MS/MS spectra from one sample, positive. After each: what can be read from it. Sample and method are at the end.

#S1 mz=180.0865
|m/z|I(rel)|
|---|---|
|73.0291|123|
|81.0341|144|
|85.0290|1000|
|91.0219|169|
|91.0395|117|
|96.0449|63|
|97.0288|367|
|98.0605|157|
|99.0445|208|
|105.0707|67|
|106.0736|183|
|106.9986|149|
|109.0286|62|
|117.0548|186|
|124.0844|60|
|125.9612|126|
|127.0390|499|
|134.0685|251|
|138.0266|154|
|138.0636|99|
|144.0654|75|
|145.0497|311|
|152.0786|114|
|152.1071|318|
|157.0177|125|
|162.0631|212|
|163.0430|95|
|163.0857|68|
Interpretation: C6H14NO5+; most likely C6H13NO5 as [M+H]+. No structure assigned. tR 1.5 min.
Peak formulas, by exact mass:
- 145.0497 = C6H9O4+ (H2O + NH3 lost)
- 144.0654 = C6H10NO3+ (2 H2O lost)
- 127.0390 = C6H7O3+ (2 H2O + NH3 lost)
- 117.0548 = C5H9O3+ (CH5NO2 lost)
- 109.0286 = C6H5O2+ (H9NO3 lost)
- 106.9986 = C2H3O5+ (C4H11N lost)
- 99.0445 = C5H7O2+ (CH7NO3 lost)
- 98.0605 = C5H8NO+ (CH6O4 lost)
- 97.0288 = C5H5O2+ (CH9NO3 lost)
- 96.0449 = C5H6NO+ (CH8O4 lost)
- 91.0395 = C3H7O3+ (C3H7NO2 lost)
- 85.0290 = C4H5O2+ (C2H9NO3 lost)
- 81.0341 = C5H5O+ (CH9NO4 lost)
- 73.0291 = C3H5O2+
Candidates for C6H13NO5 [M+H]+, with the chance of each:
- 2-amino-6-(hydroxymethyl)oxane-3,4,5-triol, NC1OC(CO)C(O)C(O)C1O, p=0.12
- 2-amino-2-(hydroxymethyl)oxane-3,4,5-triol, NC1(CO)OCC(O)C(O)C1O, p=0.04
- none of these, p=0.84

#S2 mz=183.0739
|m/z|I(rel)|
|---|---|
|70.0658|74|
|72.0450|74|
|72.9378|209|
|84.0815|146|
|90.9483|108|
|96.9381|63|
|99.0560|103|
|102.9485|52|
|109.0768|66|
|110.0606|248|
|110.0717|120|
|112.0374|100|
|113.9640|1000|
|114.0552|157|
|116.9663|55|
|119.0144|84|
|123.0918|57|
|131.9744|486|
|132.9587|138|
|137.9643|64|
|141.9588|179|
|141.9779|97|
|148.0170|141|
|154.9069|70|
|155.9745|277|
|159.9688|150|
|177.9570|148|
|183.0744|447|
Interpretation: The ion is C6H12N2NaO3+. This ion alone may not settle the call. Much of the strong signal is not assigned to this ion. tR 1.0 min.

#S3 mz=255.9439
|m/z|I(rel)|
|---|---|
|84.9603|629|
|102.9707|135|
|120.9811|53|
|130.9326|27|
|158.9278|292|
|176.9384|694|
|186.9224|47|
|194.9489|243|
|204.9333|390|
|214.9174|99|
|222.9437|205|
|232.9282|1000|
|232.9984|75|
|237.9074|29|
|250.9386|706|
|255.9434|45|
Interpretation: Likely inorganic or metal-containing ion. tR 0.9 min.

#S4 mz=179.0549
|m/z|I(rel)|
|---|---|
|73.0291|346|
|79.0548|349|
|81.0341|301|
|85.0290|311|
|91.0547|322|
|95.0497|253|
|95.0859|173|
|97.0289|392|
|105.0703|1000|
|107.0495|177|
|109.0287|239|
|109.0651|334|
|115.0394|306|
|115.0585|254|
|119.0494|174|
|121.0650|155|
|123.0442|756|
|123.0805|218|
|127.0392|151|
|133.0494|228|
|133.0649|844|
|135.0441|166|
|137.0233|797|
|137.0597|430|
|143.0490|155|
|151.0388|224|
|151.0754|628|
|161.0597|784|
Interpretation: C6H11O6+; most likely C6H10O6 as [M+H]+. No structure assigned. Much of the strong signal is not assigned to this ion. tR 1.3 min.

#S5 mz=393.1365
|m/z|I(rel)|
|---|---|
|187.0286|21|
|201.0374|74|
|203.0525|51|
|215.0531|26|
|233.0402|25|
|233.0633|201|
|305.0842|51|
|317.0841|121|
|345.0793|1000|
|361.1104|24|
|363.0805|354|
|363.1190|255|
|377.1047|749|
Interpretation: The ion is C14H26NaO11+. This ion alone may not settle the call. tR 1.4 min.

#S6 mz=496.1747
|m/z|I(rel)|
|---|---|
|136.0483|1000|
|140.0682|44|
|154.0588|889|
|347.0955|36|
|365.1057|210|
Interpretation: Ranked ion formulas (unconfirmed): C22H30N3O8S+ (93% of fragment height). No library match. tR 1.1 min.

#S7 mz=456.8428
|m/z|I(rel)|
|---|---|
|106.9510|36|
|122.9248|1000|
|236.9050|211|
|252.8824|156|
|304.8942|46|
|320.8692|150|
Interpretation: Likely inorganic or metal-containing ion. tR 0.9 min.

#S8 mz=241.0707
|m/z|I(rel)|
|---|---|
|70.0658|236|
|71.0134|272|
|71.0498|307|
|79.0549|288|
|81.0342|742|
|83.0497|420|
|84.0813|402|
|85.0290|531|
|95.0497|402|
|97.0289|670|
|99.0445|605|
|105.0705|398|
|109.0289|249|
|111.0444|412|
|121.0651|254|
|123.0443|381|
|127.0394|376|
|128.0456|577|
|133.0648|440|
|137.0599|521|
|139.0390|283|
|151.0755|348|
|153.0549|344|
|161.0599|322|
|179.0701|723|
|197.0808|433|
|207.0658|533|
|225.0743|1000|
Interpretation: Losses from the precursor: CO2 to 197.0808, C5H8O4 to 109.0289. Fragments with one fitting formula: 153.0549 C8H9O3+, 139.0390 C7H7O3+, 133.0648 C9H9O+, 127.0394 C6H7O3+, 123.0443 C7H7O2+, 121.0651 C8H9O+, 111.0444 C6H7O2+, 109.0289 C6H5O2+, 105.0705 C8H9+, 99.0445 C5H7O2+, 97.0289 C5H5O2+, 95.0497 C6H7O+, 85.0290 C4H5O2+, 83.0497 C5H7O+, 81.0342 C5H5O+, 79.0549 C6H7+, 71.0498 C4H7O+, 71.0134 C3H3O2+, 70.0658 C4H8N+. No confident formula. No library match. tR 1.8 min.

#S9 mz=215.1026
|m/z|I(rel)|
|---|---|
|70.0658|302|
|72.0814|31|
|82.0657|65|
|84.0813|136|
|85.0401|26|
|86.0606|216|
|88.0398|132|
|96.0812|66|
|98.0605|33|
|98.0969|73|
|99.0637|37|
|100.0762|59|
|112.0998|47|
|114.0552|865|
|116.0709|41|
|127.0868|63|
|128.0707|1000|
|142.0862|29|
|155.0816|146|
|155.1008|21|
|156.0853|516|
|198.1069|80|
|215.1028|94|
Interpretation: C9H15N2O4+; most likely C9H14N2O4 as [M+H]+. No structure assigned. tR 1.1 min.
Peak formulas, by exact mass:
- 215.1028 = C9H15N2O4+ precursor
- 155.0816 = C7H11N2O2+ (C2H4O2 lost)
- 128.0707 = C6H10NO2+ (C3H5NO2 lost)
- 127.0868 = C6H11N2O+ (C3H4O3 lost)
- 116.0709 = C5H10NO2+ (C4H5NO2 lost)
- 114.0552 = C5H8NO2+
- 100.0762 = C5H10NO+
- 98.0969 = C6H12N+
- 96.0812 = C6H10N+
- 88.0398 = C3H6NO2+
- 86.0606 = C4H8NO+
- 84.0813 = C5H10N+
- 82.0657 = C5H8N+
- 70.0658 = C4H8N+

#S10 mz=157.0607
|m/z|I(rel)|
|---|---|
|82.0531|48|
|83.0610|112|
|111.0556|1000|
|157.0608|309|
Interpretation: [M+H]+ of C6H8N2O3, probably O=C(O)C(O)Cc1c[nH]cn1. tR 1.1 min.
Peak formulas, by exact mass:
- 157.0608 = C6H9N2O3+ precursor
- 111.0556 = C5H7N2O+ (CH2O2 lost)
- 83.0610 = C4H7N2+ from *Cc1c[nH]cn1
Candidates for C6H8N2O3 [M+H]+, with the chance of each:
- O=C(O)C(O)Cc1c[nH]cn1, p=0.80
- none of these, p=0.20

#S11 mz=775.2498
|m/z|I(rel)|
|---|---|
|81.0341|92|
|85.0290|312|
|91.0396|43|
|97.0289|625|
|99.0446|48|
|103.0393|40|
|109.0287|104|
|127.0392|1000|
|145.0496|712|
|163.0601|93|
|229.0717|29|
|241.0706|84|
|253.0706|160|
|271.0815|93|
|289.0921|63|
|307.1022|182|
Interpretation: Ion formula probably C30H47O23+. tR 1.3 min.
Peak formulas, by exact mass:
- 289.0921 = C12H17O8+
- 271.0815 = C12H15O7+
- 253.0706 = C12H13O6+
- 241.0706 = C11H13O6+
- 163.0601 = C6H11O5+
- 145.0496 = C6H9O4+
- 127.0392 = C6H7O3+
- 109.0287 = C6H5O2+
- 99.0446 = C5H7O2+
- 97.0289 = C5H5O2+
- 91.0396 = C3H7O3+
- 85.0290 = C4H5O2+
- 81.0341 = C5H5O+
Candidates, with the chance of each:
- OCC1OC(OC2C3COC2C(O)C(OC2C(O)C(CO)OC(OC4C5COC4C(O)C(O)O5)C2O)O3)C(O)C(OC2OC3COC(C3O)C2O)C1O as [M+H]+, p=0.18
- OCC1OC(OC2C3COC2C(O)C(OC2C(O)C(CO)OC(OC4C5COC4C(O)C(OC4C(O)C(O)OC(CO)C4O)O5)C2O)O3)C(O)C(O)C1O as [M+H-H2O]+, p=0.05
- none of these, p=0.77

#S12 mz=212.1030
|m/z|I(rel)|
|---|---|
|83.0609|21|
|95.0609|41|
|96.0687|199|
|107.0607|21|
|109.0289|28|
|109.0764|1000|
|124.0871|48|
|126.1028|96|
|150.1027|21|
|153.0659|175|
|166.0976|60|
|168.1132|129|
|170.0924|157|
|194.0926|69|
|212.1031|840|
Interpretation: [M+H]+ of C9H13N3O3, probably N-Acetyl-3-methylhistidine, CC(=O)NC(Cc1cncn1C)C(=O)O. Likely class: Carboxylic acids and derivatives. tR 1.2 min.
Peak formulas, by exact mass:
- 212.1031 = C9H14N3O3+ precursor
- 194.0926 = C9H12N3O2+ (H2O lost)
- 170.0924 = C7H12N3O2+ (C2H2O lost)
- 168.1132 = C8H14N3O+ (CO2 lost)
- 166.0976 = C8H12N3O+ (CH2O2 lost)
- 153.0659 = C7H9N2O2+ from *C(Cc1cncn1C)C(=O)O
- 126.1028 = C6H12N3+ (C3H2O3 lost)
- 124.0871 = C6H10N3+ (C3H4O3 lost)
- 109.0764 = C6H9N2+
- 95.0609 = C5H7N2+ from *Cc1cncn1C
Candidates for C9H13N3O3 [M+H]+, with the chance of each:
- N-Acetyl-3-methylhistidine, CC(=O)NC(Cc1cncn1C)C(=O)O, p=0.71
- N-Acetyl-1-methyl-histidine, CC(=O)NC(Cc1cn(C)cn1)C(=O)O, p=0.07
- none of these, p=0.22

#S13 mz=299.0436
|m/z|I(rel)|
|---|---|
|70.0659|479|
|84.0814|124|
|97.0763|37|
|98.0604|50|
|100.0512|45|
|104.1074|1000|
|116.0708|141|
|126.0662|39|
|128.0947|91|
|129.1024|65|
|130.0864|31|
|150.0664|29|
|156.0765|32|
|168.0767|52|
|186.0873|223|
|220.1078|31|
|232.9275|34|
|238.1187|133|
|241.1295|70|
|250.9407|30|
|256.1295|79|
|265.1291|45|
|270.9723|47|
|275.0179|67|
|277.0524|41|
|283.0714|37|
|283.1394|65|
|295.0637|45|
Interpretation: Fragments with one fitting formula: 168.0767 C7H10N3O2+, 84.0814 C5H10N+. No confident formula. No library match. tR 1.0 min.

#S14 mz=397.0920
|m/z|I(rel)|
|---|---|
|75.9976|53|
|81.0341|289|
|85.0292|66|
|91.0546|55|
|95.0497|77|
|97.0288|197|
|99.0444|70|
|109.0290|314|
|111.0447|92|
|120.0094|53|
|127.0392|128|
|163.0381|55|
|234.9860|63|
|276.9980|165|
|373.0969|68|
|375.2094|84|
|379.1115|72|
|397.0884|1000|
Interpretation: Ranked ion formulas (unconfirmed): C21H17O8+ (63% of fragment height). If right, neutral C21H16O8, [M+H]+. Assuming C21H17O8+: peaks explained: 127.0392 C6H7O3+, 111.0447 C6H7O2+, 109.0290 C6H5O2+, 99.0444 C5H7O2+, 97.0288 C5H5O2+, 95.0497 C6H7O+, 91.0546 C7H7+, 85.0292 C4H5O2+, 81.0341 C5H5O+. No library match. tR 1.5 min.

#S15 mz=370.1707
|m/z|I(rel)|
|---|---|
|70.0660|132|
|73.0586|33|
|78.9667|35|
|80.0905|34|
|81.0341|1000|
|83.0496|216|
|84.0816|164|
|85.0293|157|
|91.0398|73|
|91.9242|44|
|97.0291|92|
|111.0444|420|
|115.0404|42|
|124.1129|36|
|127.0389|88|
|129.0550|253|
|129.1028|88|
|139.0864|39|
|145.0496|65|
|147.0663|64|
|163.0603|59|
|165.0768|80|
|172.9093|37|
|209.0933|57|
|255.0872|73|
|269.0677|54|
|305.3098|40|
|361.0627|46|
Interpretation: Ion formula probably C14H28NO10+. tR 1.2 min.
Peak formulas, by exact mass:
- 255.0872 = C12H15O6+
- 165.0768 = C6H13O5+
- 163.0603 = C6H11O5+
- 147.0663 = C6H11O4+
- 145.0496 = C6H9O4+
- 129.0550 = C6H9O3+
- 127.0389 = C6H7O3+
- 111.0444 = C6H7O2+
- 97.0291 = C5H5O2+
- 91.0398 = C3H7O3+
- 85.0293 = C4H5O2+
- 84.0816 = C5H10N+
- 83.0496 = C5H7O+
- 81.0341 = C5H5O+
- 70.0660 = C4H8N+

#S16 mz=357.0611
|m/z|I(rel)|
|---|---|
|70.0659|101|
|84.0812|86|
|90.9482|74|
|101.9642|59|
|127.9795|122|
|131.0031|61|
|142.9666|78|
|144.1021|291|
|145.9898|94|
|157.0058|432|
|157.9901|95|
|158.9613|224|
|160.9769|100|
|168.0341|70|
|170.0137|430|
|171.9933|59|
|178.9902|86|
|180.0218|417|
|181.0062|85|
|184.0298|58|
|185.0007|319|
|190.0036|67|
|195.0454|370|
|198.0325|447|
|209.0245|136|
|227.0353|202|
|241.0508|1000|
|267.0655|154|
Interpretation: Reads as iron adduct ion (FeC12H19N3O6+). tR 1.1 min.

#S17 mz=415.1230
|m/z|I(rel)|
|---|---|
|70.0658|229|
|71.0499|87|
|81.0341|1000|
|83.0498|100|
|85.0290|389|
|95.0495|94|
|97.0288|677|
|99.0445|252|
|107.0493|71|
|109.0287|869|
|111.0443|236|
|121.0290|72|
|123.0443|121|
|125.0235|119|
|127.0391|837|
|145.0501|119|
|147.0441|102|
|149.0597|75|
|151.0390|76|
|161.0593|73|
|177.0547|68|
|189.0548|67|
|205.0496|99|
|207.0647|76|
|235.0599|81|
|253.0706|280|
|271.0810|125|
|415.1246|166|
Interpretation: Losses from the precursor: C6H10O5 to 253.0706. Fragments with one fitting formula: 151.0390 C8H7O3+, 145.0501 C6H9O4+, 127.0391 C6H7O3+, 125.0235 C6H5O3+, 123.0443 C7H7O2+, 111.0443 C6H7O2+, 109.0287 C6H5O2+, 107.0493 C7H7O+, 99.0445 C5H7O2+, 97.0288 C5H5O2+, 95.0495 C6H7O+, 85.0290 C4H5O2+, 83.0498 C5H7O+, 81.0341 C5H5O+, 70.0658 C4H8N+. No confident formula. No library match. tR 1.3 min.

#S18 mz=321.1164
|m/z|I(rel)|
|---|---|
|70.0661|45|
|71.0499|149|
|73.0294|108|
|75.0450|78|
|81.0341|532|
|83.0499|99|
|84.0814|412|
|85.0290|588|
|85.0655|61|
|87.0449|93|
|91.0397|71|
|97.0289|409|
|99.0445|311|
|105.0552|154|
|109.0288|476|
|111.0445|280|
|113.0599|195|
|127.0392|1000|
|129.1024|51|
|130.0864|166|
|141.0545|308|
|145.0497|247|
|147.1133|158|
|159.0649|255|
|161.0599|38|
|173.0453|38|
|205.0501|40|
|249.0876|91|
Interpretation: C12H18N4NaO5+; most likely C12H18N4O5 as [M+Na]+. No structure assigned. This ion alone may not settle the call. tR 1.4 min.
Peak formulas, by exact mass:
- 249.0876 = C12H13N2O4+ (H5N2NaO lost)
- 159.0649 = C6H8N4Na+
- 147.1133 = C6H15N2O2+
- 141.0545 = C7H9O3+
- 130.0864 = C6H12NO2+
- 129.1024 = C6H13N2O+
- 127.0392 = C6H7O3+
- 113.0599 = C6H9O2+
- 111.0445 = C6H7O2+
- 109.0288 = C6H5O2+
- 105.0552 = C4H9O3+
- 99.0445 = C5H7O2+
- 97.0289 = C5H5O2+
- 91.0397 = C3H7O3+
- 87.0449 = C4H7O2+
- 85.0655 = C5H9O+
- 85.0290 = C4H5O2+
- 84.0814 = C5H10N+
- 83.0499 = C5H7O+
- 81.0341 = C5H5O+
- 75.0450 = C3H7O2+
- 73.0294 = C3H5O2+
- 71.0499 = C4H7O+
- 70.0661 = C4H8N+

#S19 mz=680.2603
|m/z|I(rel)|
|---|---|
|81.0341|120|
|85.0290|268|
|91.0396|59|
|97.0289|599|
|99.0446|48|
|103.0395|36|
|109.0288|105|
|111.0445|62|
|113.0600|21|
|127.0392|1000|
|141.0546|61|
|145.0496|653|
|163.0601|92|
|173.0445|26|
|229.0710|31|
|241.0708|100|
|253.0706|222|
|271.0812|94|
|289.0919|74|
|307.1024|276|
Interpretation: C25H46NO20+; most likely C25H42O20 as [M+NH4]+. No structure assigned. tR 1.3 min.
Peak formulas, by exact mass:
- 307.1024 = C12H19O9+
- 289.0919 = C12H17O8+
- 271.0812 = C12H15O7+
- 253.0706 = C12H13O6+
- 241.0708 = C11H13O6+
- 163.0601 = C6H11O5+
- 145.0496 = C6H9O4+
- 141.0546 = C7H9O3+
- 127.0392 = C6H7O3+
- 111.0445 = C6H7O2+
- 109.0288 = C6H5O2+
- 99.0446 = C5H7O2+
- 97.0289 = C5H5O2+
- 91.0396 = C3H7O3+
- 85.0290 = C4H5O2+
- 81.0341 = C5H5O+

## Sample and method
Source given for the study: Streptomyces
Mass spectrometer: Q Exactive
Data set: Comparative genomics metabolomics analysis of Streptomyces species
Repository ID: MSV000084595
